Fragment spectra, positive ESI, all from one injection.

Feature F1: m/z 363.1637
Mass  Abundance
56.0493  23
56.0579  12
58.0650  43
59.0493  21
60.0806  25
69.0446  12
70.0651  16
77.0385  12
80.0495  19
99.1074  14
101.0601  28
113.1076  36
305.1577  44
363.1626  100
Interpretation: Low-mass fragments fit 113.1076 C6H13N2+, 101.0601 C5H9O2+, 80.0495 C5H6N+, 77.0385 C6H5+, 70.0651 C4H8N+, 69.0446 C3H5N2+, 60.0806 C3H10N+, 59.0493 C3H7O+, 58.0650 C3H8N+, 56.0493 C3H6N+. Possible markers: 70.0651 (proline immonium).

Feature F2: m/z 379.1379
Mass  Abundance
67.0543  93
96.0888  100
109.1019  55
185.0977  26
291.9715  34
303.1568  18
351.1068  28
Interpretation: Precursor loses C2H4 to 351.1068. Low-mass fragments fit 67.0543 C5H7+.

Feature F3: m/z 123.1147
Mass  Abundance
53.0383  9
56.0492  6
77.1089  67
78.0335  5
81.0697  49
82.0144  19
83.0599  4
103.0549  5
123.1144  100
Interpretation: Precursor loses CH2O2 to 77.1089. Low-mass fragments fit 81.0697 C6H9+, 53.0383 C4H5+.

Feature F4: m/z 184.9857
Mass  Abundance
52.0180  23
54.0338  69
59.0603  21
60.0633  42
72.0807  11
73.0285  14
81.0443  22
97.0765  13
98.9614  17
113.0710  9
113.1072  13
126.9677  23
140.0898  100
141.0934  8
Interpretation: Low-mass fragments fit 73.0285 C3H5O2+, 52.0180 C3H2N+.

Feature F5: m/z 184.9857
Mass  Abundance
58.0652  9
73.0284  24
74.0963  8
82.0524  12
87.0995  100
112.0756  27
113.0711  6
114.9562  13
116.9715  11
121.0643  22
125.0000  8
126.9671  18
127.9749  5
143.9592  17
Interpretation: Low-mass fragments fit 73.0284 C3H5O2+.

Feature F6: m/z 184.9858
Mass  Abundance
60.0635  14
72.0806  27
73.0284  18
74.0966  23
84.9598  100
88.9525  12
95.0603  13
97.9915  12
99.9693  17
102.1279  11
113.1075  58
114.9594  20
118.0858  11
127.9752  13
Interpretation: Low-mass fragments fit 73.0284 C3H5O2+.

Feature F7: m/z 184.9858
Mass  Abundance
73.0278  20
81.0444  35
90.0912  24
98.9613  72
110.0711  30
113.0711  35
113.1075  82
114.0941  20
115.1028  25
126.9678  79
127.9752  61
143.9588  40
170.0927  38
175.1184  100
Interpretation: Low-mass fragments fit 73.0278 C3H5O2+.

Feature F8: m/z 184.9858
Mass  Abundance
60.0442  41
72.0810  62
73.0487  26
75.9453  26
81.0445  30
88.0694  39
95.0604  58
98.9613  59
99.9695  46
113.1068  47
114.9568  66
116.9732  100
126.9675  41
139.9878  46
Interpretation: No annotation.

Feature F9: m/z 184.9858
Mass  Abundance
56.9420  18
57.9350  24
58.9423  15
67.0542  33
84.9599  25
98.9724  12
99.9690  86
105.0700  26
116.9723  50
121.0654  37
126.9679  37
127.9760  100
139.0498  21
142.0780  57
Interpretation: Likely inorganic or metal-containing ion. (p = 0.65).

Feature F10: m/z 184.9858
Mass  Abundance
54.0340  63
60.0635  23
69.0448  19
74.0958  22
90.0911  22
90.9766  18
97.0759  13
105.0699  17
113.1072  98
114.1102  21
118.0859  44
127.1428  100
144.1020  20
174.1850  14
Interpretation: Unknown.

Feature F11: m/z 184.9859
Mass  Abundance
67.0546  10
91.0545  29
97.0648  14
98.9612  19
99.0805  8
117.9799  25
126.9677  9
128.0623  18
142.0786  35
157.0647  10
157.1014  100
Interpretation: Not annotated.

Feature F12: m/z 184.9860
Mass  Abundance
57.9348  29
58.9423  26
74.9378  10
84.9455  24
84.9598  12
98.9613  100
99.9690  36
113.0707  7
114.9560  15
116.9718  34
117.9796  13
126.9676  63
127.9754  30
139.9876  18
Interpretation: Likely inorganic or metal-containing ion. (p = 0.80).

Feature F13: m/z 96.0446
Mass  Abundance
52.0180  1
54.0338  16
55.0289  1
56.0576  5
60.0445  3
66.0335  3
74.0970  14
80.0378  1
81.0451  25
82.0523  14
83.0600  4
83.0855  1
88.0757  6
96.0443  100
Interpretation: Ion formula probably C5H6NO+.

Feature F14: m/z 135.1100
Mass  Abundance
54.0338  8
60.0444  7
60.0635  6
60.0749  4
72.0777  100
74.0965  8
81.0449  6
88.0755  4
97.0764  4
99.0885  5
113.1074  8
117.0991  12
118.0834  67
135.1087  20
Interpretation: Precursor loses NH3 to 118.0834, H2O to 117.0991.

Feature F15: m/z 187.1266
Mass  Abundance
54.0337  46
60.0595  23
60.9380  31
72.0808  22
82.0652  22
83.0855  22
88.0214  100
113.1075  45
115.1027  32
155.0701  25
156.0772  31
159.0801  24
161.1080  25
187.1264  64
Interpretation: Low-mass fragments fit 113.1075 C6H13N2+, 83.0855 C6H11+, 82.0652 C5H8N+, 72.0808 C4H10N+, 54.0337 C3H4N+. Tentative formulas, best first: C9H19N2S+ (44% of fragment height).
